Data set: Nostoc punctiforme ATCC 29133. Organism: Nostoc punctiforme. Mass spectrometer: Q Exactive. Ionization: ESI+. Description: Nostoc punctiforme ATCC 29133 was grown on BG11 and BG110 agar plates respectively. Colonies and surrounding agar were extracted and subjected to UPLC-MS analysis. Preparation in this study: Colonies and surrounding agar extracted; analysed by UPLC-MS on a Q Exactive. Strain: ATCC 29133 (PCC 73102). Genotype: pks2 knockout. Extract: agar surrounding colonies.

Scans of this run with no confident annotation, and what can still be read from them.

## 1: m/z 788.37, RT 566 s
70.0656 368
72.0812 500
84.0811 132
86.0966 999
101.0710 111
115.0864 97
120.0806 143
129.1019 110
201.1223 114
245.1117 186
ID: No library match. No formula scored well. Small ions: 120.0806 C8H10N+, 115.0864 C5H11N2O+, 101.0710 C4H9N2O+, 86.0966 C5H12N+, 84.0811 C5H10N+, 72.0812 C4H10N+, 70.0656 C4H8N+. Commonly read as 86.0966 (leucine or isoleucine immonium), 70.0656 (proline immonium), though other structures fit.

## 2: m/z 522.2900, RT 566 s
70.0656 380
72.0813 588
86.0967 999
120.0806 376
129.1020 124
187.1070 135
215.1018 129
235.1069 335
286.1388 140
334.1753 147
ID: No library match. No formula scored well. Small ions: 129.1020 C6H13N2O+, 120.0806 C8H10N+, 86.0967 C5H12N+, 72.0813 C4H10N+, 70.0656 C4H8N+. Commonly read as 120.0806 (phenylalanine immonium), 86.0967 (leucine or isoleucine immonium), 70.0656 (proline immonium), though other structures fit.

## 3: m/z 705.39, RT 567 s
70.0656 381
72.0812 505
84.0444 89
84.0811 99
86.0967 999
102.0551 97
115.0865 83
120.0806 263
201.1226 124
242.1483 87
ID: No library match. No formula scored well. Small ions: 120.0806 C8H10N+, 115.0865 C5H11N2O+, 102.0551 C4H8NO2+, 86.0967 C5H12N+, 84.0811 C5H10N+, 84.0444 C4H6NO+, 72.0812 C4H10N+, 70.0656 C4H8N+. Commonly read as 120.0806 (phenylalanine immonium), 86.0967 (leucine or isoleucine immonium), 70.0656 (proline immonium), though other structures fit.

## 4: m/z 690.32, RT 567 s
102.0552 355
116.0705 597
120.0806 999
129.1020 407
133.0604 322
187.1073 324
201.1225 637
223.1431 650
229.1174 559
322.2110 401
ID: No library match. No formula scored well. Small ions: 129.1020 C6H13N2O+, 120.0806 C8H10N+, 116.0705 C5H10NO2+, 102.0552 C4H8NO2+. Commonly read as 120.0806 (phenylalanine immonium), though other structures fit.

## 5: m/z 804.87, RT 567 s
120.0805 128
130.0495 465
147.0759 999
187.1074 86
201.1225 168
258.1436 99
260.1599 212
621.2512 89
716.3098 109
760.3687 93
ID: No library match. No formula scored well. Small ions: 147.0759 C5H11N2O3+, 130.0495 C5H8NO3+, 120.0805 C8H10N+.

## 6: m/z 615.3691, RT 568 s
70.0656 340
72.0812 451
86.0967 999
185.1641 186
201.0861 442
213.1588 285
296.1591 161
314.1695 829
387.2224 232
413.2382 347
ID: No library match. No formula scored well. Small ions: 86.0967 C5H12N+, 72.0812 C4H10N+, 70.0656 C4H8N+. Commonly read as 86.0967 (leucine or isoleucine immonium), 70.0656 (proline immonium), though other structures fit.

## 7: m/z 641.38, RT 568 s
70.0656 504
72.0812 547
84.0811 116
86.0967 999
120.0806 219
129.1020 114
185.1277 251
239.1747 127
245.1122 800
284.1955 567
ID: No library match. No formula scored well. Small ions: 129.1020 C6H13N2O+, 120.0806 C8H10N+, 86.0967 C5H12N+, 84.0811 C5H10N+, 72.0812 C4H10N+, 70.0656 C4H8N+. Commonly read as 120.0806 (phenylalanine immonium), 86.0967 (leucine or isoleucine immonium), 70.0656 (proline immonium), though other structures fit.

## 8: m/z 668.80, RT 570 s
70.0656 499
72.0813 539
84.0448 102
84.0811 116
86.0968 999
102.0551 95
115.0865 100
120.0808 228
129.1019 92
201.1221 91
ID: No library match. No formula scored well. Small ions: 120.0808 C8H10N+, 115.0865 C5H11N2O+, 102.0551 C4H8NO2+, 86.0968 C5H12N+, 84.0811 C5H10N+, 84.0448 C4H6NO+, 72.0813 C4H10N+, 70.0656 C4H8N+. Commonly read as 120.0808 (phenylalanine immonium), 86.0968 (leucine or isoleucine immonium), 70.0656 (proline immonium), though other structures fit.

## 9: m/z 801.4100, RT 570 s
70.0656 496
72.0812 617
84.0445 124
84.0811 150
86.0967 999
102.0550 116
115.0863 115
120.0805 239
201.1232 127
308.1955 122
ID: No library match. No formula scored well. Small ions: 120.0805 C8H10N+, 115.0863 C5H11N2O+, 102.0550 C4H8NO2+, 86.0967 C5H12N+, 84.0811 C5H10N+, 84.0445 C4H6NO+, 72.0812 C4H10N+, 70.0656 C4H8N+. Commonly read as 120.0805 (phenylalanine immonium), 86.0967 (leucine or isoleucine immonium), 84.0811 (lysine or pipecolate immonium), though other structures fit.

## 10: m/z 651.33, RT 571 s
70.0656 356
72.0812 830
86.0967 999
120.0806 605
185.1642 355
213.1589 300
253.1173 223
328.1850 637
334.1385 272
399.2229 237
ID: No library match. No formula scored well. Small ions: 120.0806 C8H10N+, 86.0967 C5H12N+, 72.0812 C4H10N+, 70.0656 C4H8N+. Commonly read as 120.0806 (phenylalanine immonium), 86.0967 (leucine or isoleucine immonium), 70.0656 (proline immonium), though other structures fit.

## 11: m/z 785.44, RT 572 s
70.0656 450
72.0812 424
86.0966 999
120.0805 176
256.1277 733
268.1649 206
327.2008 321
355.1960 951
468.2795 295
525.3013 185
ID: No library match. No formula scored well. Small ions: 120.0805 C8H10N+, 86.0966 C5H12N+, 72.0812 C4H10N+, 70.0656 C4H8N+. Commonly read as 120.0805 (phenylalanine immonium), 86.0966 (leucine or isoleucine immonium), 70.0656 (proline immonium), though other structures fit.

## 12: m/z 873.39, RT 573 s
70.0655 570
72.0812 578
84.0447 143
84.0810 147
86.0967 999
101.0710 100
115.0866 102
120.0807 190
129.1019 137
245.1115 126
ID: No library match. No formula scored well. Small ions: 120.0807 C8H10N+, 115.0866 C5H11N2O+, 101.0710 C4H9N2O+, 86.0967 C5H12N+, 84.0810 C5H10N+, 84.0447 C4H6NO+, 72.0812 C4H10N+, 70.0655 C4H8N+. Commonly read as 120.0807 (phenylalanine immonium), 86.0967 (leucine or isoleucine immonium), 70.0655 (proline immonium), though other structures fit.

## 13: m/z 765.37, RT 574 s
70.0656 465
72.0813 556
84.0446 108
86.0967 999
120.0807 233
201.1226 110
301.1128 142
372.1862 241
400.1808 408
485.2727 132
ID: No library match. No formula scored well. Small ions: 120.0807 C8H10N+, 86.0967 C5H12N+, 84.0446 C4H6NO+, 72.0813 C4H10N+, 70.0656 C4H8N+. Commonly read as 120.0807 (phenylalanine immonium), 86.0967 (leucine or isoleucine immonium), 70.0656 (proline immonium), though other structures fit.

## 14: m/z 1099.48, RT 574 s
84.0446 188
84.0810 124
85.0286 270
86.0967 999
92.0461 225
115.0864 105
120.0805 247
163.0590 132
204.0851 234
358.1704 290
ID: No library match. No formula scored well. Small ions: 120.0805 C8H10N+, 115.0864 C5H11N2O+, 86.0967 C5H12N+, 85.0286 C4H5O2+, 84.0810 C5H10N+, 84.0446 C4H6NO+. Commonly read as 120.0805 (phenylalanine immonium), 86.0967 (leucine or isoleucine immonium), 84.0446 (glutamate or glutamine fragment), though other structures fit.

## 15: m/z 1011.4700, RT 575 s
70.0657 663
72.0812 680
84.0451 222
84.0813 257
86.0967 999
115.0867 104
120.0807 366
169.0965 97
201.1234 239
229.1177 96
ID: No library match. No formula scored well. Small ions: 120.0807 C8H10N+, 115.0867 C5H11N2O+, 86.0967 C5H12N+, 84.0813 C5H10N+, 84.0451 C4H6NO+, 72.0812 C4H10N+, 70.0657 C4H8N+. Commonly read as 120.0807 (phenylalanine immonium), 86.0967 (leucine or isoleucine immonium), 84.0813 (lysine or pipecolate immonium), though other structures fit.

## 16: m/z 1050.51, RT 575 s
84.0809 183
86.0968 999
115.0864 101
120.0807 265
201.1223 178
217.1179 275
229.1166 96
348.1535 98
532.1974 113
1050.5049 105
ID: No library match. No formula scored well. Small ions: 120.0807 C8H10N+, 115.0864 C5H11N2O+, 86.0968 C5H12N+, 84.0809 C5H10N+. Commonly read as 120.0807 (phenylalanine immonium), 86.0968 (leucine or isoleucine immonium), 84.0809 (lysine or pipecolate immonium), though other structures fit.

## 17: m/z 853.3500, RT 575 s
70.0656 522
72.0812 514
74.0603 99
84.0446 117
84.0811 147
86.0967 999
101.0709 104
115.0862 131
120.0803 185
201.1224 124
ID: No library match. No formula scored well. Small ions: 120.0803 C8H10N+, 115.0862 C5H11N2O+, 101.0709 C4H9N2O+, 86.0967 C5H12N+, 84.0811 C5H10N+, 84.0446 C4H6NO+, 74.0603 C3H8NO+, 72.0812 C4H10N+, 70.0656 C4H8N+. Commonly read as 120.0803 (phenylalanine immonium), 86.0967 (leucine or isoleucine immonium), 70.0656 (proline immonium), though other structures fit.

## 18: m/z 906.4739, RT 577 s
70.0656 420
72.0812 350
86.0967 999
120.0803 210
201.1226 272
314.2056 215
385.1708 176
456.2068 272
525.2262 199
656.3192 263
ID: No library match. No formula scored well. Small ions: 120.0803 C8H10N+, 86.0967 C5H12N+, 72.0812 C4H10N+, 70.0656 C4H8N+. Commonly read as 120.0803 (phenylalanine immonium), 86.0967 (leucine or isoleucine immonium), 70.0656 (proline immonium), though other structures fit.

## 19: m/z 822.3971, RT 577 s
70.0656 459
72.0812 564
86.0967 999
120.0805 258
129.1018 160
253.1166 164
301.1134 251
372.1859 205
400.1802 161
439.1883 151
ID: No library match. No formula scored well. Small ions: 120.0805 C8H10N+, 86.0967 C5H12N+, 72.0812 C4H10N+, 70.0656 C4H8N+. Commonly read as 120.0805 (phenylalanine immonium), 86.0967 (leucine or isoleucine immonium), 70.0656 (proline immonium), though other structures fit.

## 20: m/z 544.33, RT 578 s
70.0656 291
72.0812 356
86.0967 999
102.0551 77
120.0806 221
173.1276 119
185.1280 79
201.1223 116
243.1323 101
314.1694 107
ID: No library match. No formula scored well. Small ions: 120.0806 C8H10N+, 102.0551 C4H8NO2+, 86.0967 C5H12N+, 72.0812 C4H10N+, 70.0656 C4H8N+. Commonly read as 120.0806 (phenylalanine immonium), 86.0967 (leucine or isoleucine immonium), 70.0656 (proline immonium), though other structures fit.

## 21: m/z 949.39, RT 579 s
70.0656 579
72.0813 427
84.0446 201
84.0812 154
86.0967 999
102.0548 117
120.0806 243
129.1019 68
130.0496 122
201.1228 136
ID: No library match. No formula scored well. Small ions: 130.0496 C5H8NO3+, 120.0806 C8H10N+, 102.0548 C4H8NO2+, 86.0967 C5H12N+, 84.0812 C5H10N+, 84.0446 C4H6NO+, 72.0813 C4H10N+, 70.0656 C4H8N+. Commonly read as 120.0806 (phenylalanine immonium), 86.0967 (leucine or isoleucine immonium), 84.0812 (lysine or pipecolate immonium), though other structures fit.

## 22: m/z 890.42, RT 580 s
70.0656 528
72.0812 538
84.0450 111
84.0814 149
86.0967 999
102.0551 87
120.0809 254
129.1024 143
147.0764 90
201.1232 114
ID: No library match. No formula scored well. Small ions: 147.0764 C5H11N2O3+, 129.1024 C6H13N2O+, 120.0809 C8H10N+, 102.0551 C4H8NO2+, 86.0967 C5H12N+, 84.0814 C5H10N+, 84.0450 C4H6NO+, 72.0812 C4H10N+, 70.0656 C4H8N+. Commonly read as 120.0809 (phenylalanine immonium), 86.0967 (leucine or isoleucine immonium), 70.0656 (proline immonium), though other structures fit.

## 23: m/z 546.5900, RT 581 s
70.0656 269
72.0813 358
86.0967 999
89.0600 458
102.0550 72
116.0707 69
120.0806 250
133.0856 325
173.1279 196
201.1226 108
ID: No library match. No formula scored well. Small ions: 120.0806 C8H10N+, 116.0707 C5H10NO2+, 102.0550 C4H8NO2+, 89.0600 C4H9O2+, 86.0967 C5H12N+, 72.0813 C4H10N+, 70.0656 C4H8N+. Commonly read as 120.0806 (phenylalanine immonium), 89.0600 (polyethylene glycol unit), 86.0967 (leucine or isoleucine immonium), though other structures fit.

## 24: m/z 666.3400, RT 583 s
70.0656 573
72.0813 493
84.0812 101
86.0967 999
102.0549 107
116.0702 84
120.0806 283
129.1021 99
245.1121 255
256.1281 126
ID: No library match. No formula scored well. Small ions: 129.1021 C6H13N2O+, 120.0806 C8H10N+, 116.0702 C5H10NO2+, 102.0549 C4H8NO2+, 86.0967 C5H12N+, 84.0812 C5H10N+, 72.0813 C4H10N+, 70.0656 C4H8N+. Commonly read as 120.0806 (phenylalanine immonium), 86.0967 (leucine or isoleucine immonium), 70.0656 (proline immonium), though other structures fit.

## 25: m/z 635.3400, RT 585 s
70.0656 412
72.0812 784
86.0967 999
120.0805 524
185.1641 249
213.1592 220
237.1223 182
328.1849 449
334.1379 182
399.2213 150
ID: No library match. No formula scored well. Small ions: 120.0805 C8H10N+, 86.0967 C5H12N+, 72.0812 C4H10N+, 70.0656 C4H8N+. Commonly read as 120.0805 (phenylalanine immonium), 86.0967 (leucine or isoleucine immonium), 70.0656 (proline immonium), though other structures fit.

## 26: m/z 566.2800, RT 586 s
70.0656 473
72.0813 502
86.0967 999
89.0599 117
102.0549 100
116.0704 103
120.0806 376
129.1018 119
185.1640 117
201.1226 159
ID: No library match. No formula scored well. Small ions: 120.0806 C8H10N+, 116.0704 C5H10NO2+, 102.0549 C4H8NO2+, 89.0599 C4H9O2+, 86.0967 C5H12N+, 72.0813 C4H10N+, 70.0656 C4H8N+. Commonly read as 120.0806 (phenylalanine immonium), 86.0967 (leucine or isoleucine immonium), 70.0656 (proline immonium), though other structures fit.

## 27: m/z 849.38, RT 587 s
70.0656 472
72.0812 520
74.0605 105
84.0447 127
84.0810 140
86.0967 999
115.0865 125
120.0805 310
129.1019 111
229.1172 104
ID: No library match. No formula scored well. Small ions: 120.0805 C8H10N+, 115.0865 C5H11N2O+, 86.0967 C5H12N+, 84.0810 C5H10N+, 84.0447 C4H6NO+, 74.0605 C3H8NO+, 72.0812 C4H10N+, 70.0656 C4H8N+. Commonly read as 120.0805 (phenylalanine immonium), 86.0967 (leucine or isoleucine immonium), 70.0656 (proline immonium), though other structures fit.

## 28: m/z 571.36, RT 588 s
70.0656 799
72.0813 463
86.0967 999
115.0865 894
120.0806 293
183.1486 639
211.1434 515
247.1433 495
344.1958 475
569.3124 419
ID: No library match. No formula scored well. Small ions: 120.0806 C8H10N+, 115.0865 C5H11N2O+, 86.0967 C5H12N+, 72.0813 C4H10N+, 70.0656 C4H8N+. Commonly read as 120.0806 (phenylalanine immonium), 86.0967 (leucine or isoleucine immonium), 70.0656 (proline immonium), though other structures fit.

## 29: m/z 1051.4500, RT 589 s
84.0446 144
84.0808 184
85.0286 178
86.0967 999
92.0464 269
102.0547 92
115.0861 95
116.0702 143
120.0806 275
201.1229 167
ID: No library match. No formula scored well. Small ions: 120.0806 C8H10N+, 116.0702 C5H10NO2+, 115.0861 C5H11N2O+, 102.0547 C4H8NO2+, 86.0967 C5H12N+, 85.0286 C4H5O2+, 84.0808 C5H10N+, 84.0446 C4H6NO+. Commonly read as 120.0806 (phenylalanine immonium), 86.0967 (leucine or isoleucine immonium), 84.0808 (lysine or pipecolate immonium), though other structures fit.

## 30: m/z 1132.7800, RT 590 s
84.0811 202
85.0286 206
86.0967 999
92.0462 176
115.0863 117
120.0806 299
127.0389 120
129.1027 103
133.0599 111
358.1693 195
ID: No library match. No formula scored well. Small ions: 129.1027 C6H13N2O+, 127.0389 C6H7O3+, 120.0806 C8H10N+, 115.0863 C5H11N2O+, 86.0967 C5H12N+, 85.0286 C4H5O2+, 84.0811 C5H10N+. Commonly read as 120.0806 (phenylalanine immonium), 86.0967 (leucine or isoleucine immonium), 84.0811 (lysine or pipecolate immonium), though other structures fit.

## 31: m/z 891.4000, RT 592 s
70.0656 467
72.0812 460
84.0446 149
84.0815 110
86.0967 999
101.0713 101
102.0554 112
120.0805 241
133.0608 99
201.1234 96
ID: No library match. No formula scored well. Small ions: 120.0805 C8H10N+, 102.0554 C4H8NO2+, 101.0713 C4H9N2O+, 86.0967 C5H12N+, 84.0815 C5H10N+, 84.0446 C4H6NO+, 72.0812 C4H10N+, 70.0656 C4H8N+. Commonly read as 120.0805 (phenylalanine immonium), 86.0967 (leucine or isoleucine immonium), 70.0656 (proline immonium), though other structures fit.

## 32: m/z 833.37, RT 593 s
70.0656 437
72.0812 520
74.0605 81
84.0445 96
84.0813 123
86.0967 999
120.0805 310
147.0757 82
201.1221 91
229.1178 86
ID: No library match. No formula scored well. Small ions: 147.0757 C5H11N2O3+, 120.0805 C8H10N+, 86.0967 C5H12N+, 84.0813 C5H10N+, 84.0445 C4H6NO+, 74.0605 C3H8NO+, 72.0812 C4H10N+, 70.0656 C4H8N+. Commonly read as 120.0805 (phenylalanine immonium), 86.0967 (leucine or isoleucine immonium), 70.0656 (proline immonium), though other structures fit.

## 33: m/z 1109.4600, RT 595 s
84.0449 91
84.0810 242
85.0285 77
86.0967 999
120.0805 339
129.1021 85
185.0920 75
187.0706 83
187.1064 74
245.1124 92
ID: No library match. No formula scored well. Small ions: 129.1021 C6H13N2O+, 120.0805 C8H10N+, 86.0967 C5H12N+, 85.0285 C4H5O2+, 84.0810 C5H10N+, 84.0449 C4H6NO+. Commonly read as 120.0805 (phenylalanine immonium), 86.0967 (leucine or isoleucine immonium), 84.0810 (lysine or pipecolate immonium), though other structures fit.

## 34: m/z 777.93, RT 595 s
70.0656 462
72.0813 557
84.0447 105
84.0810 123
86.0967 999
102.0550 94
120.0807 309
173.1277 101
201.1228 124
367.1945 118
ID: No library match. No formula scored well. Small ions: 120.0807 C8H10N+, 102.0550 C4H8NO2+, 86.0967 C5H12N+, 84.0810 C5H10N+, 84.0447 C4H6NO+, 72.0813 C4H10N+, 70.0656 C4H8N+. Commonly read as 120.0807 (phenylalanine immonium), 86.0967 (leucine or isoleucine immonium), 70.0656 (proline immonium), though other structures fit.
